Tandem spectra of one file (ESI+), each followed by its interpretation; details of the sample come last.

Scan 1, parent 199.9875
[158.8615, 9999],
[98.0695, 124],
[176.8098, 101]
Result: Likely inorganic or metal-containing ion. A better scan would help confirm this. Confidence 0.78. The spectrum may be mixed. Retention time: 2386 s. Collision energy 35.

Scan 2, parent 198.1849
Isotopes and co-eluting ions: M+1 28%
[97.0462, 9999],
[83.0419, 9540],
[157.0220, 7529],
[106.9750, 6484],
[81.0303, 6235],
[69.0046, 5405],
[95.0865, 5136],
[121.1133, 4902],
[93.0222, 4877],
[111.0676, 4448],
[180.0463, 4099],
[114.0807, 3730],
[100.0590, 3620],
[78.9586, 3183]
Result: Best ion formula, uncertain: C12H24NO+. Some main peaks are unassigned, so the spectrum may be mixed. Retention time: 2405 s. Collision energy 35.

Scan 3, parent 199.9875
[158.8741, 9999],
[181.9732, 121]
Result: Likely inorganic or metal-containing ion. A better scan would help confirm this. Confidence 0.78. The spectrum may be mixed. Retention time: 2409 s. Collision energy 35.

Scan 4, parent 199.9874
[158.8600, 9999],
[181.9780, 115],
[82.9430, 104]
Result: Likely inorganic or metal-containing ion. A better scan would help confirm this. Confidence 0.78. The spectrum may be mixed. Retention time: 2412 s. Collision energy 35.

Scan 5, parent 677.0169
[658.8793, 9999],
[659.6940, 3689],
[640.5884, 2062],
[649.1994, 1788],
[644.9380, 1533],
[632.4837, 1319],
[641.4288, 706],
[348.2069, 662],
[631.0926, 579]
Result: Likely inorganic or metal-containing ion. Confidence 0.65. Retention time: 2412 s. Collision energy 35.

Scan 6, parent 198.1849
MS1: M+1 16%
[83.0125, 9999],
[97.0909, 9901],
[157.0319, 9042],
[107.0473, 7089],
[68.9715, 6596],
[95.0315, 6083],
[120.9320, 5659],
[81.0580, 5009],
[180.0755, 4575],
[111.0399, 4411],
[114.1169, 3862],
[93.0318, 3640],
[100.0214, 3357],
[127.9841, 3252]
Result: Not annotated. Retention time: 2431 s. Collision energy 35.

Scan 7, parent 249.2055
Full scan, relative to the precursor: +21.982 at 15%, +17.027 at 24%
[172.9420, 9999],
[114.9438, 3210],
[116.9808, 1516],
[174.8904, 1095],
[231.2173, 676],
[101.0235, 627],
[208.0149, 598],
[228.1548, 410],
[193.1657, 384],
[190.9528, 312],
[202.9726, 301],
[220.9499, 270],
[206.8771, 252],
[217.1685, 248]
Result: Likely inorganic or metal-containing ion. A better scan would help confirm this. Confidence 0.78. Retention time: 2436 s. Collision energy 35.

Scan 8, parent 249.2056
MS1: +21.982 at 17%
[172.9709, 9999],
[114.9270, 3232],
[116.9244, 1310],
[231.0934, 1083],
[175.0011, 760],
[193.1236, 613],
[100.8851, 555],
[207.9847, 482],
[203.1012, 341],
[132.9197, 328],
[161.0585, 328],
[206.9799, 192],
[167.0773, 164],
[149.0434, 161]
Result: Likely inorganic or metal-containing ion. Confidence 0.80. Retention time: 2440 s. Collision energy 35.

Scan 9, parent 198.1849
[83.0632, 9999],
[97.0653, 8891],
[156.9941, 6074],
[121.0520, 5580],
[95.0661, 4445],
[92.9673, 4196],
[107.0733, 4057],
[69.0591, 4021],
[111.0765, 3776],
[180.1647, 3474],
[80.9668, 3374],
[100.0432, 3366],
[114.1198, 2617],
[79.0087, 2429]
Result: Best ion formula, uncertain: C12H24NO+. Some main peaks are unassigned, so the spectrum may be mixed. Retention time: 2452 s. Collision energy 35.

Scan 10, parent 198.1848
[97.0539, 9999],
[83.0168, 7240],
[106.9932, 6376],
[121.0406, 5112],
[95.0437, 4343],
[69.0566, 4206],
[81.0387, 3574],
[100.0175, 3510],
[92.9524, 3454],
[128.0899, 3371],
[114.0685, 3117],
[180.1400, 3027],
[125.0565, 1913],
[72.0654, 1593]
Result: Best ion formula, uncertain: C12H24NO+. A better scan would help confirm this. Some main peaks are unassigned, so the spectrum may be mixed. Retention time: 2457 s. Collision energy 35.

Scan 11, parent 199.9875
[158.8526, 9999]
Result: Likely inorganic or metal-containing ion. A better scan would help confirm this. Confidence 0.78. Retention time: 2485 s. Collision energy 35.

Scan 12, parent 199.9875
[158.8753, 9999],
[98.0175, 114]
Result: Likely inorganic or metal-containing ion. A better scan would help confirm this. Confidence 0.78. Retention time: 2487 s. Collision energy 35.

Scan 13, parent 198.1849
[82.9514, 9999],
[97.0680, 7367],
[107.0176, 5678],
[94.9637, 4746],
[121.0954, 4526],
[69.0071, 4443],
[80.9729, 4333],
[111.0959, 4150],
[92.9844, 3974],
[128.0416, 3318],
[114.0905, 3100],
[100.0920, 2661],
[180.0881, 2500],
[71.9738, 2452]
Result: Best ion formula, uncertain: C12H24NO+. Some main peaks are unassigned, so the spectrum may be mixed. The spectrum may be mixed. Retention time: 2506 s. Collision energy 35.

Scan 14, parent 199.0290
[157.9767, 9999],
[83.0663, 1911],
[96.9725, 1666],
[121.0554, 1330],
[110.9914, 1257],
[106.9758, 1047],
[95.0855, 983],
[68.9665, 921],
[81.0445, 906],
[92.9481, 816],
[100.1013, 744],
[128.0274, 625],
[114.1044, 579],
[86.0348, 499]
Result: Low-mass fragments fit 81.0445 C4H5N2+. Retention time: 2506 s. Collision energy 35.

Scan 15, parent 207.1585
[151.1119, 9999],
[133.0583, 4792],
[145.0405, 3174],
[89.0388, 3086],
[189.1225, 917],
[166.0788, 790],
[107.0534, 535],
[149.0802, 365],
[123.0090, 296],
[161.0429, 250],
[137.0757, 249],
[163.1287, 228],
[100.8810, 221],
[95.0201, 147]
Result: Best ion formula, uncertain: C10H23O4+. A better scan would help confirm this. Retention time: 2525 s. Collision energy 35.

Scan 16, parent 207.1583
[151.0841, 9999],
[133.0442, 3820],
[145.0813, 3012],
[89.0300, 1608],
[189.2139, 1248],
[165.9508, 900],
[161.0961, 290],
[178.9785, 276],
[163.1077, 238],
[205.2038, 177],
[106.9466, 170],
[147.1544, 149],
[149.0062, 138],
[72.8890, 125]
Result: Best ion formula, uncertain: C10H23O4+. A better scan would help confirm this. Some main peaks are unassigned, so the spectrum may be mixed. Retention time: 2527 s. Collision energy 35.

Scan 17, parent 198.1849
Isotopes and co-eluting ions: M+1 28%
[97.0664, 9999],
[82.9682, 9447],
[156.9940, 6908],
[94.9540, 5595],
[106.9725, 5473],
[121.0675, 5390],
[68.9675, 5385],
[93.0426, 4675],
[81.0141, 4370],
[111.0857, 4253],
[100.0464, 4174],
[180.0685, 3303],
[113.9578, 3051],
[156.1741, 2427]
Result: Best ion formula, uncertain: C12H24NO+. Some main peaks are unassigned, so the spectrum may be mixed. Retention time: 2532 s. Collision energy 35.

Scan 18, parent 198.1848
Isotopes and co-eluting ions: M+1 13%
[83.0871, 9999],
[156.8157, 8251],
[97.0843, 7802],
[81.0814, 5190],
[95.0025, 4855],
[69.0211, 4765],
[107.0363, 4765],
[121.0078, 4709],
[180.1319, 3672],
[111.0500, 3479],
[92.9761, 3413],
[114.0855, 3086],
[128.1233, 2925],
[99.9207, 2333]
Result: Best ion formula, uncertain: C12H24NO+. Some main peaks are unassigned, so the spectrum may be mixed. Retention time: 2534 s. Collision energy 35.

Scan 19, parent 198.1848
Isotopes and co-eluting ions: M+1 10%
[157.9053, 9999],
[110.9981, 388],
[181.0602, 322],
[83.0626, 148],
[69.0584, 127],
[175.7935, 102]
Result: Best ion formula, uncertain: C12H24NO+. Some main peaks are unassigned, so the spectrum may be mixed. Retention time: 2540 s. Collision energy 35.

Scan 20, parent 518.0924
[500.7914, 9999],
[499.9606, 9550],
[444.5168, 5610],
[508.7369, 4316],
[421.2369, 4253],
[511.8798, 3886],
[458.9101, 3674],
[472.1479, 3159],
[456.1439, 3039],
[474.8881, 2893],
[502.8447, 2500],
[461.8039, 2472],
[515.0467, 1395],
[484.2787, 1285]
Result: Likely inorganic or metal-containing ion. Confidence 0.65. The spectrum may be mixed. Retention time: 2548 s. Collision energy 35.

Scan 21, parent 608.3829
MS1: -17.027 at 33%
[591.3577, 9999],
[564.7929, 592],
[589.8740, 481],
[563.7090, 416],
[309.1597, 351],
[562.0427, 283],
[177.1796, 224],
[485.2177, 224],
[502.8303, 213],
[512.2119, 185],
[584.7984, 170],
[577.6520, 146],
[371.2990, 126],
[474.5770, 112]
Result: Neutral losses: NH3 to 591.3577. Candidate ion formulas, none certain: C39H50N3O3+ 0.14. Retention time: 2551 s. Collision energy 35.

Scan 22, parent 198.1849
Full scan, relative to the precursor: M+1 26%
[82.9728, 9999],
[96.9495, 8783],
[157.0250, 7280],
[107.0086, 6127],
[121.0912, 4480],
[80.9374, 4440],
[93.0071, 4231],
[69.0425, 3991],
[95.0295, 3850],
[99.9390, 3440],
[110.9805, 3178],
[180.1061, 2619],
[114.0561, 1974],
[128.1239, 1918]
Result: Best ion formula, uncertain: C12H24NO+. Some main peaks are unassigned, so the spectrum may be mixed. Retention time: 2557 s. Collision energy 35.

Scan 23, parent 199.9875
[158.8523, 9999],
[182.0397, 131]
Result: Likely inorganic or metal-containing ion. A better scan would help confirm this. Confidence 0.78. Retention time: 2561 s. Collision energy 35.

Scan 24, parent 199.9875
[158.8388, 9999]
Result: Likely inorganic or metal-containing ion. A better scan would help confirm this. Confidence 0.78. The spectrum may be mixed. Retention time: 2566 s. Collision energy 35.

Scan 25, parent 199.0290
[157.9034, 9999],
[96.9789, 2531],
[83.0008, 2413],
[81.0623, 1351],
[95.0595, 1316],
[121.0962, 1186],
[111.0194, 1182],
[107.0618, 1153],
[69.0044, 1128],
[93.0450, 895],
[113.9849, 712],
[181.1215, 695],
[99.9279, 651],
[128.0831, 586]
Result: Low-mass fragments fit 111.0194 C4H3N2O2+, 93.0450 C5H5N2+. Retention time: 2580 s. Collision energy 35.

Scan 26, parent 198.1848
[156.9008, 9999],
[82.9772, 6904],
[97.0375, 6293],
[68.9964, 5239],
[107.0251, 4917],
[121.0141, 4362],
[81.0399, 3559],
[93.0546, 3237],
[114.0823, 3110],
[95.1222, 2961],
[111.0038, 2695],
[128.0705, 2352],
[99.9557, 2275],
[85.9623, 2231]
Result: No confident match or formula. The spectrum may be mixed. Retention time: 2585 s. Collision energy 35.

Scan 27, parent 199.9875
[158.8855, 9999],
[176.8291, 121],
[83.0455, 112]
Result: Likely inorganic or metal-containing ion. A better scan would help confirm this. Confidence 0.78. Retention time: 2589 s. Collision energy 35.

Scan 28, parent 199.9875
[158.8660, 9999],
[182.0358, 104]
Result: Likely inorganic or metal-containing ion. A better scan would help confirm this. Confidence 0.78. The spectrum may be mixed. Retention time: 2592 s. Collision energy 35.

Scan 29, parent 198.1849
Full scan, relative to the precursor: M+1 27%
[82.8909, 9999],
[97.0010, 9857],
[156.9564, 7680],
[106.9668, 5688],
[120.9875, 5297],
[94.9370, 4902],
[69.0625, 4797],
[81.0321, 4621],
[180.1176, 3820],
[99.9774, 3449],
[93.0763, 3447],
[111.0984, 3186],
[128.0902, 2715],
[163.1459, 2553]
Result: Best ion formula, uncertain: C12H24NO+. Some main peaks are unassigned, so the spectrum may be mixed. Retention time: 2606 s. Collision energy 35.

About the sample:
Acquired on: LTQ-FT (Thermo Fisher Scientific)
Run details: blank injection
Title: LC-MS analysis of parsley
Repository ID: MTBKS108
